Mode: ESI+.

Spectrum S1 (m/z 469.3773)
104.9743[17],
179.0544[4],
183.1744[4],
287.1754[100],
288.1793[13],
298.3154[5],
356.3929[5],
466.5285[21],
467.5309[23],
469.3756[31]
Ion formula probably C26H55NaO3P+. tR 9.5 min.
Candidates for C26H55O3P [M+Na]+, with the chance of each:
- 0.44 ditridecyl hydrogen phosphite, CCCCCCCCCCCCCOP(O)OCCCCCCCCCCCCC
- 0.56 other
Annotated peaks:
- 469.3756 C26H55NaO3P+ precursor
- 287.1754 C13H29NaO3P+ (C13H26 lost)

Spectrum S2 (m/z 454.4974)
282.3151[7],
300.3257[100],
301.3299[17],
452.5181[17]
Ion formula probably C30H64NO+. tR 9.0 min.
Annotated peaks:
- 300.3257 C19H42NO+ (C11H22 lost)
- 282.3151 C19H40N+ (C11H24O lost)

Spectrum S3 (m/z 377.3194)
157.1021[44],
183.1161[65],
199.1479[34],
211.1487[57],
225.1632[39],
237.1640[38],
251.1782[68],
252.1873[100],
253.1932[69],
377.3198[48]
Ion formula probably C28H41+. tR 8.9 min.
Candidates, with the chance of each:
- 0.08 CC(C)C(C)C=CC(C)C1CC=C2C3=C(CCC21C)C1(C)CCC(O)CC1=CC3 as [M+H-H2O]+
- 0.07 CC(C)C(C)C=CC(C)C1CCC2C3=CC=C4C=CCCC4(C)C3=CCC21C as [M+H]+
- 0.85 other
Annotated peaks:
- 377.3198 C28H41+ precursor
- 252.1873 C19H24+•
- 237.1640 C18H21+ (C10H20 lost)
- 225.1632 C17H21+ (C11H20 lost)
- 211.1487 C16H19+ (C12H22 lost)
- 199.1479 C15H19+ (C13H22 lost)
- 157.1021 C12H13+

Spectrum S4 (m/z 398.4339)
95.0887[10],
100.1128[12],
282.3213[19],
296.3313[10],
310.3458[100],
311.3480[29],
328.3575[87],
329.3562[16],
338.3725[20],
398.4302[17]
Ion formula probably C26H56NO+. This scan alone may not settle the call. tR 9.4 min.
Annotated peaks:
- 328.3575 C21H46NO+ (C5H10 lost)
- 310.3458 C21H44N+ (C5H12O lost)
- 296.3313 C20H42N+ (C6H14O lost)
- 100.1128 C6H14N+

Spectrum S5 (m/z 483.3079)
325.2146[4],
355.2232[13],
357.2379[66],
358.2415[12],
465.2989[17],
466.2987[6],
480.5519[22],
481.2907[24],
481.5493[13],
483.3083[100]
Ion formula probably C28H44NaO5+. This scan alone may not settle the call. tR 7.5 min.

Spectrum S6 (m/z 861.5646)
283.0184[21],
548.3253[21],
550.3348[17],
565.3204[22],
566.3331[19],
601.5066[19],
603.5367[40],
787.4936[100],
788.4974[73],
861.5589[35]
Formula: undetermined. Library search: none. tR 9.1 min.

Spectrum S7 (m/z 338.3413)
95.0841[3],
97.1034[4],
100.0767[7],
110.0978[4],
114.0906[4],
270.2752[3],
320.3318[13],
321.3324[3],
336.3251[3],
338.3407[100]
Ion formula C22H44NO+; adduct and structure open. tR 9.1 min.

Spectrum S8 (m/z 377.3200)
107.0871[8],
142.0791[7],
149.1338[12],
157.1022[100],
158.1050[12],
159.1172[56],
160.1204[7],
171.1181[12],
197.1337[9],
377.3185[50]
Ion formula probably C28H41+. tR 8.1 min.
Annotated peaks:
- 377.3185 C28H41+ precursor
- 197.1337 C15H17+ (C13H24 lost)
- 171.1181 C13H15+
- 159.1172 C12H15+
- 157.1022 C12H13+
- 149.1338 C11H17+

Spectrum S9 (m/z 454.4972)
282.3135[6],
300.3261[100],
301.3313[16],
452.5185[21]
Ion formula probably C30H64NO+. tR 9.0 min.
Annotated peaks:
- 300.3261 C19H42NO+ (C11H22 lost)

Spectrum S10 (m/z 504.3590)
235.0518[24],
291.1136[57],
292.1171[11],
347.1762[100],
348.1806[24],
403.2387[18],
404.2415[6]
[M+NH4]+ of C30H47O3P; best candidate, uncertain: bis(2,4-ditert-butylphenyl) ethyl phosphite, CCOP(Oc1ccc(C(C)(C)C)cc1C(C)(C)C)Oc1ccc(C(C)(C)C)cc1C(C)(C)C. This scan alone may not settle the call. tR 8.5 min.
Candidates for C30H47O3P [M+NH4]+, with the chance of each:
- 0.57 bis(2,4-ditert-butylphenyl) ethyl phosphite, CCOP(Oc1ccc(C(C)(C)C)cc1C(C)(C)C)Oc1ccc(C(C)(C)C)cc1C(C)(C)C
- 0.43 other
Annotated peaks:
- 403.2387 C24H36O3P+ (C6H15N lost)
- 347.1762 C20H28O3P+ (C10H23N lost)
- 291.1136 C16H20O3P+
- 235.0518 C12H12O3P+

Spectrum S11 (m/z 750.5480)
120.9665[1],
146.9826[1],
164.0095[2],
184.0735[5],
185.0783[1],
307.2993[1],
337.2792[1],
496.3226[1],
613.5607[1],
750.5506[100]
Formula: undetermined. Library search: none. tR 8.8 min.

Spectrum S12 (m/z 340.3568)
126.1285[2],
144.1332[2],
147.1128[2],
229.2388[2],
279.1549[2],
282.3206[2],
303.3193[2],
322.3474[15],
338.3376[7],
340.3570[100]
Ion formula probably C22H46NO+. tR 9.4 min.

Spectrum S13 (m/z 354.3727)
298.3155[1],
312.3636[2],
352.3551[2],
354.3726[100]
Ion formula C23H48NO+; adduct and structure open. This scan alone may not settle the call. tR 9.3 min.

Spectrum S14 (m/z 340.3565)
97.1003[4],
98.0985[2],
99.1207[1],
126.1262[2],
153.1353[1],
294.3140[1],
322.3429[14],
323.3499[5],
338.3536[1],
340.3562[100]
Ion formula C22H46NO+; adduct and structure open. tR 9.5 min.

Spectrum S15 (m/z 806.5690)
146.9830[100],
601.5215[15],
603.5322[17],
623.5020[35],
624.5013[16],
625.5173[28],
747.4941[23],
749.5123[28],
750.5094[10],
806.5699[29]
Ion formula probably C46H81NO8P+. tR 9.5 min.
Annotated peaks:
- 806.5699 C46H81NO8P+ precursor
- 750.5094 C42H73NO8P+ (C4H8 lost)
- 749.5123 C43H74O8P+ (C3H7N lost)
- 747.4941 C43H72O8P+ (C3H9N lost)
- 601.5215 C39H69O4+

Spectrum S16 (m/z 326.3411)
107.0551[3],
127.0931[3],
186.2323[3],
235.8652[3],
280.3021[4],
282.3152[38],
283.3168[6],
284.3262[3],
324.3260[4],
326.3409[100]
Ion formula probably C21H44NO+. This scan alone may not settle the call. tR 9.0 min.
Annotated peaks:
- 326.3409 C21H44NO+ precursor
- 282.3152 C19H40N+ (C2H4O lost)
- 280.3021 C19H38N+ (C2H6O lost)

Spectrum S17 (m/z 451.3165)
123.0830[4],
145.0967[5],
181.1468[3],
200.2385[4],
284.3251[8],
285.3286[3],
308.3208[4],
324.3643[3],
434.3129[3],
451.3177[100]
Ion formula C28H44NaO3+; adduct and structure open. This ion alone may not settle the call. tR 8.1 min.

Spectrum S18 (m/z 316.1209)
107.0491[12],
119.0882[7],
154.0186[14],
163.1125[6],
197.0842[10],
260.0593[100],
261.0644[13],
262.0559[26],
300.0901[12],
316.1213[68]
[M+H]+ of C17H18ClN3O, probably Bumetrizole, Cc1cc(-n2nc3ccc(Cl)cc3n2)c(O)c(C(C)(C)C)c1. tR 8.2 min.
Candidates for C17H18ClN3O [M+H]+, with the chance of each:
- 0.89 Bumetrizole, Cc1cc(-n2nc3ccc(Cl)cc3n2)c(O)c(C(C)(C)C)c1
- 0.11 other
Annotated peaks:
- 316.1213 C17H19ClN3O+ precursor
- 300.0901 C16H15ClN3O+ (CH4 lost)
- 260.0593 C13H11ClN3O+ (C4H8 lost)
- 197.0842 C10H14ClN2+ (C7H5NO lost)
- 163.1125 C11H15O+ (C6H4ClN3 lost)
- 154.0186 C8H7ClO+•
- 107.0491 C7H7O+

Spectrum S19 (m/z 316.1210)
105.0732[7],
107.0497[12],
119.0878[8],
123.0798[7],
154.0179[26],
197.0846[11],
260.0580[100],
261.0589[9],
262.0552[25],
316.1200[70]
[M+H]+ of C17H18ClN3O, probably Bumetrizole, Cc1cc(-n2nc3ccc(Cl)cc3n2)c(O)c(C(C)(C)C)c1. tR 8.2 min.
Candidates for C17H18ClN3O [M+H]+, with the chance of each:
- 0.87 Bumetrizole, Cc1cc(-n2nc3ccc(Cl)cc3n2)c(O)c(C(C)(C)C)c1
- 0.13 other
Annotated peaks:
- 316.1200 C17H19ClN3O+ precursor
- 260.0580 C13H11ClN3O+ (C4H8 lost)
- 197.0846 C10H14ClN2+ (C7H5NO lost)
- 154.0179 C6H5ClN3+ (C11H14O lost)
- 107.0497 C7H7O+

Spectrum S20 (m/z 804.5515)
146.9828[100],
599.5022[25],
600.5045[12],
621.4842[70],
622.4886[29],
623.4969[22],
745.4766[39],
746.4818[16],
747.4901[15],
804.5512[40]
Tentatively the lipid PC 36:4 (C44H80NO8P, [M+Na]+). tR 7.8 min.
Annotated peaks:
- 804.5512 C44H80NNaO8P+ precursor
- 745.4766 C41H71NaO8P+ (C3H9N lost)
- 146.9828 C2H5NaO4P+

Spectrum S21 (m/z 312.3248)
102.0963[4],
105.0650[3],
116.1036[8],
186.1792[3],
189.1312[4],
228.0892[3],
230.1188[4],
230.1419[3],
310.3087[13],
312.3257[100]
Ion formula probably C20H42NO+. tR 8.4 min.

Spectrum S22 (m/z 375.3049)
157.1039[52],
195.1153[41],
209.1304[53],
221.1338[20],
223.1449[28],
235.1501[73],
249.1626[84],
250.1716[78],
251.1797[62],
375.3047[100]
Ion formula probably C28H39+. Possibly formed in the source. tR 7.9 min.

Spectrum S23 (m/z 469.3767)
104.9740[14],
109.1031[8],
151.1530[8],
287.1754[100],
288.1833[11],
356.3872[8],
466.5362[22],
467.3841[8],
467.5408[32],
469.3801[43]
[M+Na]+ of C26H55O3P; probably ditridecyl hydrogen phosphite, CCCCCCCCCCCCCOP(O)OCCCCCCCCCCCCC or a near isomer. tR 9.4 min.
Candidates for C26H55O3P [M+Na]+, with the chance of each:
- 0.71 ditridecyl hydrogen phosphite, CCCCCCCCCCCCCOP(O)OCCCCCCCCCCCCC
- 0.29 other
Annotated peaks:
- 469.3801 C26H55NaO3P+ precursor
- 287.1754 C13H29NaO3P+ (C13H26 lost)

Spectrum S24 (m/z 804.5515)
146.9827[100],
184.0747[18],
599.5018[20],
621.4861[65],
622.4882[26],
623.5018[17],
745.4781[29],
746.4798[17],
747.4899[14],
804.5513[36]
Tentatively the lipid PC 36:4 (C44H80NO8P, [M+Na]+). tR 7.8 min.
Annotated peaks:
- 804.5513 C44H80NNaO8P+ precursor
- 746.4798 C40H70NNaO8P+ (C4H10 lost)
- 745.4781 C41H71NaO8P+ (C3H9N lost)
- 146.9827 C2H5NaO4P+

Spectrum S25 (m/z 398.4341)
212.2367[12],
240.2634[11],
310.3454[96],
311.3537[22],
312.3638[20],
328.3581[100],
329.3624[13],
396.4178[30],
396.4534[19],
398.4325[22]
Ion formula probably C26H56NO+. This scan alone may not settle the call. tR 9.4 min.

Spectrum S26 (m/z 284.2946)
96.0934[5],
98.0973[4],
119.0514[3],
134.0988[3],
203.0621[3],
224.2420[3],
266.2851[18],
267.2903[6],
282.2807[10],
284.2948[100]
Likely formula C18H37NO ([M+H]+, ion C18H38NO+). tR 8.5 min.

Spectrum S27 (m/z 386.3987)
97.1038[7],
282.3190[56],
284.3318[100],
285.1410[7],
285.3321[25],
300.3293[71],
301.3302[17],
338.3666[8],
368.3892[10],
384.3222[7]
Ion formula probably C24H52NO2+. This ion alone may not settle the call. tR 9.4 min.

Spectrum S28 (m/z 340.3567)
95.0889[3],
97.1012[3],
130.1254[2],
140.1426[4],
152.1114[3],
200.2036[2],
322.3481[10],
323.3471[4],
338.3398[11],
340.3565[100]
Ion formula probably C22H46NO+. This scan alone may not settle the call. tR 9.4 min.

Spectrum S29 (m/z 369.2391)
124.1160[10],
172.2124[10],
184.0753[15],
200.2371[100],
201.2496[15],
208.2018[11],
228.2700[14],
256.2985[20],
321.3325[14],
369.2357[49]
Ion formula C22H34NaO3+; adduct and structure open. This ion alone may not settle the call. tR 7.8 min.

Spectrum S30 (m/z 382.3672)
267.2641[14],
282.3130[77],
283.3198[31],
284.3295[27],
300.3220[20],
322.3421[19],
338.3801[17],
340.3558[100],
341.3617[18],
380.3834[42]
Ion formula C24H48NO2+; adduct and structure open. This scan alone may not settle the call. tR 9.3 min.

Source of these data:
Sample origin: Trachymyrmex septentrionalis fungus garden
Instrument: maXis
Sample metadata: method: C18 reversed phase, ESI positive, maXis Q-TOF; material: fungus garden; extract: dichloromethane:methanol 2:1
Study: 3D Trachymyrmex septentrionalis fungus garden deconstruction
